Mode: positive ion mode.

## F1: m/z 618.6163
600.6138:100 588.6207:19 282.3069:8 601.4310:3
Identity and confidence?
Tentative composition C41H80NO2+. A better scan would help confirm this. Eluted at 24.7 min.

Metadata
Organism: Homo sapiens
Material: plasma
Extract: modified Folch chloroform/methanol
Method: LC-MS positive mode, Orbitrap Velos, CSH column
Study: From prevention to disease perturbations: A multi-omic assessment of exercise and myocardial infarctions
